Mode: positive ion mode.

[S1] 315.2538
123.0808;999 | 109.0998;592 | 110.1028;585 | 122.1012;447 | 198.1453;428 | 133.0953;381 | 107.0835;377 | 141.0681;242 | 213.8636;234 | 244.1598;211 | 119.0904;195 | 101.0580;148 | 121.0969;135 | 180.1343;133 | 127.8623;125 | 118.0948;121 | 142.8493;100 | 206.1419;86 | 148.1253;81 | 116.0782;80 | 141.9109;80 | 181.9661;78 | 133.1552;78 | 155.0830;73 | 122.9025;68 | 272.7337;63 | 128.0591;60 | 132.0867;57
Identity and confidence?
Ion formula probably C18H35O4+. Some main peaks are unassigned, so the spectrum may be mixed. Eluted at 26.9 min.

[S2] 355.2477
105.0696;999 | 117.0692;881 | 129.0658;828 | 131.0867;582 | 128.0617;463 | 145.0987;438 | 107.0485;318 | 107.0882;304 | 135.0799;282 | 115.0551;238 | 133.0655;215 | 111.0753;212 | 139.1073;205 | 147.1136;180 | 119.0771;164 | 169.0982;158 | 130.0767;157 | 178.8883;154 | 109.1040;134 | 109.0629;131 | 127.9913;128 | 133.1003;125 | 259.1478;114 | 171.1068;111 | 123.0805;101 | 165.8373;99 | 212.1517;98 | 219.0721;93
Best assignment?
Composition C20H35O5+; not identified further. Eluted at 28.0 min.

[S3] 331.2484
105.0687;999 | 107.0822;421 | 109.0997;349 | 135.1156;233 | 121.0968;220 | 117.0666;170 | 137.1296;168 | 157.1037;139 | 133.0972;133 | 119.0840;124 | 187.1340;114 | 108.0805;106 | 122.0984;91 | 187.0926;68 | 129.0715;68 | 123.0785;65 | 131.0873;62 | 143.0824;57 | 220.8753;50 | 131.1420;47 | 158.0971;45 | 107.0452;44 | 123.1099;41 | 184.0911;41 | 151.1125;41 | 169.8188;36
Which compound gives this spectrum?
Ion formula probably C18H35O5+. This scan alone may not settle the call. Some main peaks are unassigned, so the spectrum may be mixed. Eluted at 21.6 min.

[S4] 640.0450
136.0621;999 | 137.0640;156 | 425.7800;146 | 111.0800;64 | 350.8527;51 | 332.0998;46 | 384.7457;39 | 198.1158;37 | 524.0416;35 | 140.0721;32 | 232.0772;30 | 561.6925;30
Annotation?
Ion formula probably C15H25N5O17P3+. (p = 0.68). Eluted at 10.4 min.
Peak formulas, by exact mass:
  136.0621: C5H6N5+
Candidates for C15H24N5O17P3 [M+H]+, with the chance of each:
  ADP-ribose 1''-phosphate, Nc1ncnc2c1ncn2C1OC(COP(=O)(O)OP(=O)(O)OCC2OC(OP(=O)(O)O)C(O)C2O)C(O)C1O 14%
  ADP-ribose 2'-phosphate, Nc1ncnc2c1ncn2C1OC(COP(=O)(O)OP(=O)(O)OC2OC(CO)C(O)C2O)C(O)C1OP(=O)(O)O 5%
  Nc1ncnc2c1ncn2C1OC(COP(=O)(O)OP(=O)(O)OCC2OC(O)C(O)C2O)C(O)C1OP(=O)(O)O 4%
  Nc1ncnc2c1ncn2C1OC(COP(=O)(OCC(O)C(O)C(C=O)OP(=O)(O)O)OP(=O)(O)O)C(O)C1O 4%
  Nc1ncnc2c1ncn2C1(C2OC(CO)C(O)C2O)OC(COP(=O)(O)OP(=O)(O)OP(=O)(O)O)C(O)C1O 3%
  other 70%

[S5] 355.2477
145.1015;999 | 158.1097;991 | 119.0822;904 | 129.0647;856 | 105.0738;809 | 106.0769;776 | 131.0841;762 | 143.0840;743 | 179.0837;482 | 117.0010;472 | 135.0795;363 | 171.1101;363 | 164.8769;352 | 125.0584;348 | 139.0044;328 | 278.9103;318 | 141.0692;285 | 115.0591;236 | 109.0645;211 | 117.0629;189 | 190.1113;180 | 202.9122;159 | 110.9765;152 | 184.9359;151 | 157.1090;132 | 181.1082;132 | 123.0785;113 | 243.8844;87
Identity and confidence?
Ion formula probably C20H35O5+. Some main peaks are unassigned, so the spectrum may be mixed. Eluted at 28.5 min.

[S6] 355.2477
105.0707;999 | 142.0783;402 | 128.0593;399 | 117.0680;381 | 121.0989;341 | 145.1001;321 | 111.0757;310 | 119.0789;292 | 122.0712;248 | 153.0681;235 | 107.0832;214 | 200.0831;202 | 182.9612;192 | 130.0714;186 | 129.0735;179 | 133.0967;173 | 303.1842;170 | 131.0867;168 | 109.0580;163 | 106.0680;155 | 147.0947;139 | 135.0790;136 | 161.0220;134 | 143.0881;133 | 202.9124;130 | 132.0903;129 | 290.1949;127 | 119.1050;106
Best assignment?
Ion formula probably C20H35O5+. Some main peaks are unassigned, so the spectrum may be mixed. Eluted at 27.6 min.

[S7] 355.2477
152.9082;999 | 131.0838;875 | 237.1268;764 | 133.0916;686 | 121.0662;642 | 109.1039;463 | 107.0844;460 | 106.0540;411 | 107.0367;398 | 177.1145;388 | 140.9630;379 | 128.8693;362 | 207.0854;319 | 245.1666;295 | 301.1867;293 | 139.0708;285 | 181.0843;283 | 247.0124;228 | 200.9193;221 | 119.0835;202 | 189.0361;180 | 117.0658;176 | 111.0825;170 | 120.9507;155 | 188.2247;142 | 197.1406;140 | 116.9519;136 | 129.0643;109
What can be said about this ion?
Ion formula probably C20H35O5+. This scan alone may not settle the call. Some main peaks are unassigned, so the spectrum may be mixed. Eluted at 26.6 min.

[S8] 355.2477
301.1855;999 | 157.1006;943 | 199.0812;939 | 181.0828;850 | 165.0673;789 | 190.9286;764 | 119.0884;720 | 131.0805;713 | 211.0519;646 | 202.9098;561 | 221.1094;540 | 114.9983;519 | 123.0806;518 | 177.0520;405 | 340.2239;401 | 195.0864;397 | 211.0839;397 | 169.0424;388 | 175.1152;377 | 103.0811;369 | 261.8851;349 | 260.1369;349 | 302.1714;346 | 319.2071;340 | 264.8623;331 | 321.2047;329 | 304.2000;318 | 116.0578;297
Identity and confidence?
Composition C20H35O5+; not identified further. This scan alone may not settle the call. Some main peaks are unassigned, so the spectrum may be mixed. Eluted at 27.0 min.

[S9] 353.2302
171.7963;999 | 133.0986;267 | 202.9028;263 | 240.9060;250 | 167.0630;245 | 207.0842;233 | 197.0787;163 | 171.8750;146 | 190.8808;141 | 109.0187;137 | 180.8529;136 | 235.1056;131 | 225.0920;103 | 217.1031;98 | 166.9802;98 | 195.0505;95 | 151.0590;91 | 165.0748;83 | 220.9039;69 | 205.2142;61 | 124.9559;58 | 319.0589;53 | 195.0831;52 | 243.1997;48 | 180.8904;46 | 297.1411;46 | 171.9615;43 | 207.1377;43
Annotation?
Ion formula probably C18H34NaO5+. Another ion of the same compound would help confirm this. Some main peaks are unassigned, so the spectrum may be mixed. Eluted at 21.7 min.

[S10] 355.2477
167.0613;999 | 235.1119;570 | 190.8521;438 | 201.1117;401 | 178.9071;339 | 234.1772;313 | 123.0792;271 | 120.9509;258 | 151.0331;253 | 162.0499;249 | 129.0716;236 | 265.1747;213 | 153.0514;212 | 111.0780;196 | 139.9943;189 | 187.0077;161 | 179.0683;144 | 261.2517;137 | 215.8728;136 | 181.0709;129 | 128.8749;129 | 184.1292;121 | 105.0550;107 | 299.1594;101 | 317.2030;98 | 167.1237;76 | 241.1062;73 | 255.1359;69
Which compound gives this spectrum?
Ion formula probably C20H35O5+. This scan alone may not settle the call. Some main peaks are unassigned, so the spectrum may be mixed. Eluted at 27.3 min.

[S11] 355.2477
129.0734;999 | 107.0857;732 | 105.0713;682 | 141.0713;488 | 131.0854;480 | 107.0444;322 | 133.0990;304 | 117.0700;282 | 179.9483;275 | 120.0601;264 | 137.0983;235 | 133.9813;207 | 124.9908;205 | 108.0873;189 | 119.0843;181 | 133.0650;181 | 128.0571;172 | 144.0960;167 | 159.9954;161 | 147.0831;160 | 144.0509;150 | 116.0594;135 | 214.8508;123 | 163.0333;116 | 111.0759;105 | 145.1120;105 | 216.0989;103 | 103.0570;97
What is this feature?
Ion formula probably C20H35O5+. This scan alone may not settle the call. Some main peaks are unassigned, so the spectrum may be mixed. Eluted at 28.1 min.

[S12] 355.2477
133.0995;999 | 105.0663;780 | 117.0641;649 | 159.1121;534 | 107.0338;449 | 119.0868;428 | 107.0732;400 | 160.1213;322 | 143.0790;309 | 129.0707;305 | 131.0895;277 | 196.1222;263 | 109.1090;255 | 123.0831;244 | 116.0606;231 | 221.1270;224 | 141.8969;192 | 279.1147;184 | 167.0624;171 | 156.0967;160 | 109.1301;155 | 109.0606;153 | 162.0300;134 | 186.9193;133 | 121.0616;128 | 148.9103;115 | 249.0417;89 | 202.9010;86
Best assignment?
Ion formula probably C20H35O5+. Some main peaks are unassigned, so the spectrum may be mixed. Eluted at 28.4 min.

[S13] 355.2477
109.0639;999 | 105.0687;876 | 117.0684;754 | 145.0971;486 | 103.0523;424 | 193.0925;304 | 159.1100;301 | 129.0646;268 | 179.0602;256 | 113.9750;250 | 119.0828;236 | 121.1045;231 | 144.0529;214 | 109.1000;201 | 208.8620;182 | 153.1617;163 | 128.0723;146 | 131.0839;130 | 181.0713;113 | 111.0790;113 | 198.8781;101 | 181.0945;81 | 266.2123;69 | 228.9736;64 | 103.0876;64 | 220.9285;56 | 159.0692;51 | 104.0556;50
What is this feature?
Ion formula probably C20H35O5+. Some main peaks are unassigned, so the spectrum may be mixed. Eluted at 28.1 min.

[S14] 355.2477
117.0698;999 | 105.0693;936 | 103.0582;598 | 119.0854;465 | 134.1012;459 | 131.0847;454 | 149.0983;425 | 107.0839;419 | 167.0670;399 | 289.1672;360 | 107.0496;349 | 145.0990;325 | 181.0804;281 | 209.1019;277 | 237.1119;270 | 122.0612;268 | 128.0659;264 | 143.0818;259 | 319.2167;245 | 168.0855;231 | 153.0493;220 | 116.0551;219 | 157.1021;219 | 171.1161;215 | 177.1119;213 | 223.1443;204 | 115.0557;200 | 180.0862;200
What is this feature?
Ion formula probably C20H35O5+. Some main peaks are unassigned, so the spectrum may be mixed. Eluted at 26.8 min.

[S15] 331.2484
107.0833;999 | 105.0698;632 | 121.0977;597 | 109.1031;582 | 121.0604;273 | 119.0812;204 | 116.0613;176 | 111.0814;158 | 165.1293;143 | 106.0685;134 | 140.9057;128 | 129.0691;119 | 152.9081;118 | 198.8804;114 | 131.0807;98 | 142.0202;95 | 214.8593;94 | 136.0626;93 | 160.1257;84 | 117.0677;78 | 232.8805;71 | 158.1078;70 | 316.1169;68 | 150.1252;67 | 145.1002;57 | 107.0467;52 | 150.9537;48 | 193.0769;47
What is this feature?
Ion formula probably C18H35O5+. This scan alone may not settle the call. Some main peaks are unassigned, so the spectrum may be mixed. Eluted at 21.6 min.

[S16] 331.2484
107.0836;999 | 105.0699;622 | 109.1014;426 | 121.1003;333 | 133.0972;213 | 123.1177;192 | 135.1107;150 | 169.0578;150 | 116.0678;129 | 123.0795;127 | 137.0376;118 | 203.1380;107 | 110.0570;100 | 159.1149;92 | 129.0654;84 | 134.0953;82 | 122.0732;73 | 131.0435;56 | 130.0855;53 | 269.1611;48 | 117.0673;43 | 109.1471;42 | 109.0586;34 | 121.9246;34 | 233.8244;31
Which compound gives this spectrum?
Ion C18H35O5+, likely [M+H]+ of C18H34O5; structure open. Eluted at 21.7 min.

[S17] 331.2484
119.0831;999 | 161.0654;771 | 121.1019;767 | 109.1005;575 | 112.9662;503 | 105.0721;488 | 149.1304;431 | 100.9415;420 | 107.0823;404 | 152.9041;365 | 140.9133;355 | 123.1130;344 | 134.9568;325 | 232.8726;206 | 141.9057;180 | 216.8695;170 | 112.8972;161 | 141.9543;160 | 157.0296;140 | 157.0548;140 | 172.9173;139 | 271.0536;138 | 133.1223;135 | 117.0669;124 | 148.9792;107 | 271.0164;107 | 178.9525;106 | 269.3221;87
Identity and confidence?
Ion formula probably C18H35O5+. This scan alone may not settle the call. Some main peaks are unassigned, so the spectrum may be mixed. Eluted at 21.8 min.

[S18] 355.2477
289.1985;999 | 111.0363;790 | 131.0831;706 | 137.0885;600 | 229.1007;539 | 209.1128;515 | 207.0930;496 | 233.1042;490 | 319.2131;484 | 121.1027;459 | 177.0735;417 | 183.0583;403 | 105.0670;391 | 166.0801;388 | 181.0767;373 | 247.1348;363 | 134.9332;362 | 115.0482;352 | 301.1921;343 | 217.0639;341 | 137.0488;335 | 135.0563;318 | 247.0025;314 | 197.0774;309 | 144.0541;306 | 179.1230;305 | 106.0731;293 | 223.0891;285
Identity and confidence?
Composition C20H35O5+; not identified further. This scan alone may not settle the call. Some main peaks are unassigned, so the spectrum may be mixed. Eluted at 27.0 min.

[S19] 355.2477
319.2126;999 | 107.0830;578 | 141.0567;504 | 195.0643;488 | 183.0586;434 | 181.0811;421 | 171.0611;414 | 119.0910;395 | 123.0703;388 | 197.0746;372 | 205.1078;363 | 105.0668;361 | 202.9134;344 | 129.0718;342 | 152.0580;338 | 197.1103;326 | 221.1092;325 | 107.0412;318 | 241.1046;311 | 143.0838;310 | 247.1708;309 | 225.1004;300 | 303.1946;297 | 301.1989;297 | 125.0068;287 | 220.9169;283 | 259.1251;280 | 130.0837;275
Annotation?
Ion formula probably C20H35O5+. This scan alone may not settle the call. Some main peaks are unassigned, so the spectrum may be mixed. Eluted at 27.0 min.

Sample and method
Mass spectrometer: 6530 QTOF
Run details: run type: blank
Dataset: sildenafil 5 species in vitro 4 hours data.
MassIVE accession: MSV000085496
